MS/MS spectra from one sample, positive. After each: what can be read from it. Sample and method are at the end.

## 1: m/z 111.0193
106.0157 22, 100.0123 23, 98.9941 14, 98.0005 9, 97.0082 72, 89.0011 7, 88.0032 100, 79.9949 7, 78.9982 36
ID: Ion formula probably C2H8O3P+. This scan alone may not settle the call. Some main peaks are unassigned, so the spectrum may be mixed. Elutes at 13.2 min.

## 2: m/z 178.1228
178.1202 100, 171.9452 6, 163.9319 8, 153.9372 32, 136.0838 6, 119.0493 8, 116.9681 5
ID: Ion formula probably C11H16NO+. This scan alone may not settle the call. Elutes at 12.7 min.

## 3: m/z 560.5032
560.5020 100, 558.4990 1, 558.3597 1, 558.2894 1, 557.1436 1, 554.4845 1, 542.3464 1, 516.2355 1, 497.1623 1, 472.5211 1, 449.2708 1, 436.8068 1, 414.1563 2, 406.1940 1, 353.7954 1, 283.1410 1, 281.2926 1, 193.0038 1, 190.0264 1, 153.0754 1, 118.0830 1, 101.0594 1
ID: The ion is C34H67NNaO3+. This ion alone may not settle the call. Elutes at 13.1 min.

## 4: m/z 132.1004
132.0998 100 (precursor), 125.9538 5, 121.9657 10, 120.0242 8, 112.0135 8, 111.0200 31, 97.0026 10, 86.0957 82 (C5H12N+ (loss of CH2O2))
ID: C6H14NO2+; most likely C6H13NO2 as [M+H]+. No structure assigned. This scan alone may not settle the call. Elutes at 12.7 min.
Ranked candidates for C6H13NO2 [M+H]+: 0.41 Leucine, CC(C)CC(N)C(=O)O; 0.08 Isoleucine, CCC(C)C(N)C(=O)O; 0.51 other

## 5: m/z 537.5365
537.5339 62 (precursor), 300.3100 4, 299.3053 23 (C18H39N2O+), 283.2817 25, 282.2793 100 (C18H36NO+), 281.2952 20 (C18H37N2+)
ID: [M+H]+ of C34H68N2O2; a weak lead is N-[2-(hexadecanoylamino)ethyl]hexadecanamide, CCCCCCCCCCCCCCCC(=O)NCCNC(=O)CCCCCCCCCCCCCCC or something close to it. Likely class: Fatty Acyls. Elutes at 12.6 min.
Ranked candidates for C34H68N2O2 [M+H]+: 0.49 N-[2-(hexadecanoylamino)ethyl]hexadecanamide, CCCCCCCCCCCCCCCC(=O)NCCNC(=O)CCCCCCCCCCCCCCC; 0.51 other

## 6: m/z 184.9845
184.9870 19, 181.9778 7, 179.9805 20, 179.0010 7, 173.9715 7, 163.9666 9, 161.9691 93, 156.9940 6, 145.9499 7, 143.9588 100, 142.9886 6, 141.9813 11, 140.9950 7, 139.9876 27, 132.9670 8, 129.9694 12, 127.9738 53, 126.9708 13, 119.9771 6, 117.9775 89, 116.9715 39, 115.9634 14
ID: Reads as inorganic or metal-containing ion. Elutes at 13.2 min.

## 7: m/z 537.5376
537.5350 53 (precursor), 535.4025 2, 523.3758 2, 520.5146 2, 300.3068 9, 299.3021 26 (C18H39N2O+), 284.2922 4 (C18H38NO+), 283.2836 15, 282.2785 100 (C18H36NO+), 281.2962 13
ID: [M+H]+ of C34H68N2O2; a weak lead is N-[2-(hexadecanoylamino)ethyl]hexadecanamide, CCCCCCCCCCCCCCCC(=O)NCCNC(=O)CCCCCCCCCCCCCCC or something close to it. Elutes at 12.5 min.
Ranked candidates for C34H68N2O2 [M+H]+: 0.48 N-[2-(hexadecanoylamino)ethyl]hexadecanamide, CCCCCCCCCCCCCCCC(=O)NCCNC(=O)CCCCCCCCCCCCCCC; 0.52 other

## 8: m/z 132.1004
132.1003 100 (precursor), 121.9659 10, 117.9591 7, 115.9651 3, 111.0191 11, 110.0110 5, 89.0011 4, 87.1005 6, 86.0946 93 (C5H12N+ (loss of CH2O2))
ID: [M+H]+ of C6H13NO2; a weak lead is Leucine, CC(C)CC(N)C(=O)O or something close to it. Likely class: Carboxylic acids and derivatives. This scan alone may not settle the call. Elutes at 12.6 min.
Ranked candidates for C6H13NO2 [M+H]+: 0.53 Leucine, CC(C)CC(N)C(=O)O; 0.05 Isoleucine, CCC(C)C(N)C(=O)O; 0.42 other

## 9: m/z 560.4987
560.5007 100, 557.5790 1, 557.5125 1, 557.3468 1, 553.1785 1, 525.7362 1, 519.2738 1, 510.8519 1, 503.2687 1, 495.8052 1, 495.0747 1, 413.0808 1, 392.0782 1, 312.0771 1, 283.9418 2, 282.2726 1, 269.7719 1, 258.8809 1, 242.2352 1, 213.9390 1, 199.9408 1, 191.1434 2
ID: The ion is C34H67NNaO3+. This ion alone may not settle the call. Elutes at 13.1 min.

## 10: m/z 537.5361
537.5356 79 (precursor), 301.3120 3, 300.3055 7, 299.3050 29 (C18H39N2O+), 283.2832 15, 282.2777 100 (C18H36NO+), 281.2917 16 (C18H37N2+), 254.2549 3
ID: [M+H]+ of C34H68N2O2; a weak lead is N-[2-(hexadecanoylamino)ethyl]hexadecanamide, CCCCCCCCCCCCCCCC(=O)NCCNC(=O)CCCCCCCCCCCCCCC or something close to it. Likely class: Fatty Acyls. Elutes at 12.6 min.
Ranked candidates for C34H68N2O2 [M+H]+: 0.49 N-[2-(hexadecanoylamino)ethyl]hexadecanamide, CCCCCCCCCCCCCCCC(=O)NCCNC(=O)CCCCCCCCCCCCCCC; 0.51 other

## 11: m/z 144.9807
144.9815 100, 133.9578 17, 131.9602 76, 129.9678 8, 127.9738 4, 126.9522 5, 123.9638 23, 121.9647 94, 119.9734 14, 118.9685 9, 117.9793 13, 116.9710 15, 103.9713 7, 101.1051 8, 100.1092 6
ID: Reads as inorganic or metal-containing ion. Elutes at 13.2 min.

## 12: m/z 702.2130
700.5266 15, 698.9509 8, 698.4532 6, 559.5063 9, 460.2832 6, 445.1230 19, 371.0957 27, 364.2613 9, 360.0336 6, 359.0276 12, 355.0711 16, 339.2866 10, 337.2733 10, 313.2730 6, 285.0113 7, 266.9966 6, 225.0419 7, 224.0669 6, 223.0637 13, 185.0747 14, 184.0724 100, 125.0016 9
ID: Reads as siloxane background ion. This scan alone may not settle the call. Elutes at 12.4 min.

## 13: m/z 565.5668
565.5670 73 (precursor), 562.5203 9, 527.9792 2, 445.7361 2, 393.2353 2, 328.3406 4, 327.3374 17 (C20H43N2O+), 312.3202 3, 311.3172 10, 310.3097 100 (C20H40NO+), 309.3237 12 (C20H41N2+), 309.2814 2, 309.2571 2, 300.3122 2, 299.3030 24 (C18H39N2O+), 283.2802 19, 282.2787 82 (C18H36NO+), 281.2954 14 (C18H37N2+), 265.2737 3, 224.0458 2
ID: [M+H]+ of C36H72N2O2; a weak lead is N-[2-(hexadecanoylamino)ethyl]octadecanamide, CCCCCCCCCCCCCCCCCC(=O)NCCNC(=O)CCCCCCCCCCCCCCC or something close to it. Elutes at 12.6 min.
Ranked candidates for C36H72N2O2 [M+H]+: 0.55 N-[2-(hexadecanoylamino)ethyl]octadecanamide, CCCCCCCCCCCCCCCCCC(=O)NCCNC(=O)CCCCCCCCCCCCCCC; 0.45 other

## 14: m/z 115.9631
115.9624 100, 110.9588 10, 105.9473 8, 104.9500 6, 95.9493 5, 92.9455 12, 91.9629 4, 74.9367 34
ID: Reads as inorganic or metal-containing ion. Elutes at 13.2 min.

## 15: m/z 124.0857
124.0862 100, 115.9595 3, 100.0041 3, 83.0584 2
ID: The ion is C6H10N3+. This scan alone may not settle the call. Elutes at 12.4 min.

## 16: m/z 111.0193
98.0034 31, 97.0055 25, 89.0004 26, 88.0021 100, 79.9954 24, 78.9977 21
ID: Ion formula probably C2H8O3P+. This scan alone may not settle the call. Some main peaks are unassigned, so the spectrum may be mixed. Elutes at 12.8 min.

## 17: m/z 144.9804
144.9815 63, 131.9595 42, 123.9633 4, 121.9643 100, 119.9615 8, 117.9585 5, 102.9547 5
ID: Reads as inorganic or metal-containing ion. This scan alone may not settle the call. Elutes at 12.7 min.

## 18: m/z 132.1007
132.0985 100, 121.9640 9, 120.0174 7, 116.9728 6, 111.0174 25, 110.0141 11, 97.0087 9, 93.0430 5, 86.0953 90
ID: Neutral losses: CH2O2 to 86.0953. Small ions: 86.0953 C5H12N+. Ranked ion formulas (unconfirmed): C6H14NO2+ (31% of fragment height). Elutes at 12.7 min.

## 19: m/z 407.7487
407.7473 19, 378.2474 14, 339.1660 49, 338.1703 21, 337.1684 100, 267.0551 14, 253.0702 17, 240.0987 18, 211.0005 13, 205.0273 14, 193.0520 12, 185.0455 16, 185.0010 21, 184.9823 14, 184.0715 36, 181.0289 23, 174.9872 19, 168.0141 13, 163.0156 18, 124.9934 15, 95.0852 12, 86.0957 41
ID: Small ions: 95.0852 C7H11+, 86.0957 C5H12N+. Elutes at 12.2 min.

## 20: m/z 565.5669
565.5677 96 (precursor), 563.5453 5, 563.3796 3, 562.5151 5, 516.7973 2, 328.3405 9, 327.3363 22 (C20H43N2O+), 314.1276 2, 312.3198 4, 311.3152 19, 310.3100 100 (C20H40NO+), 309.3249 18 (C20H41N2+), 300.3048 3, 299.3029 17 (C18H39N2O+), 285.8432 2, 283.2795 17, 282.2793 74 (C18H36NO+), 281.2925 11 (C18H37N2+), 280.1522 2, 219.9550 4, 141.0651 2, 85.1011 2
ID: [M+H]+ of C36H72N2O2; a weak lead is N-[2-(hexadecanoylamino)ethyl]octadecanamide, CCCCCCCCCCCCCCCCCC(=O)NCCNC(=O)CCCCCCCCCCCCCCC or something close to it. Elutes at 12.6 min.
Ranked candidates for C36H72N2O2 [M+H]+: 0.55 N-[2-(hexadecanoylamino)ethyl]octadecanamide, CCCCCCCCCCCCCCCCCC(=O)NCCNC(=O)CCCCCCCCCCCCCCC; 0.45 other

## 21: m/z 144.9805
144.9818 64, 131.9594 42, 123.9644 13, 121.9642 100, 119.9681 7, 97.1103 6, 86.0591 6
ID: Reads as inorganic or metal-containing ion. Elutes at 12.7 min.

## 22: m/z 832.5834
832.5833 100 (precursor), 830.5652 40, 829.5465 6, 828.5501 3, 775.4986 3, 774.5021 6 (C44H73NO8P+ (loss of C4H10)), 773.5099 20 (C45H74O8P+ (loss of C3H9N)), 772.5110 4, 771.4969 7, 651.5303 4, 650.5205 9, 649.5159 17, 648.5010 5, 647.4979 13, 628.5313 2, 627.5297 3, 341.3008 3, 185.0750 5, 184.0719 93 (C5H15NO4P+), 146.9803 21, 133.0981 2, 86.0954 5 (C5H12N+)
ID: C48H83NO8P+; most likely C48H82NO8P as [M+H]+. No structure assigned. Likely class: Glycerophospholipids. This scan alone may not settle the call. Elutes at 12.3 min.

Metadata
Species: Mus musculus
Instrument: maXis
Preparation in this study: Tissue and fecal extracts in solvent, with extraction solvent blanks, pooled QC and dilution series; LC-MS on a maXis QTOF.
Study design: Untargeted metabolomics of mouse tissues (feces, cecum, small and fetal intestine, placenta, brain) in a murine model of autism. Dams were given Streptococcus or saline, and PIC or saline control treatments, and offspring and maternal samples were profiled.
Study: CalTech murine model autism study
Tags: mouse, autism, fecal, brain, placenta, intestine
MassIVE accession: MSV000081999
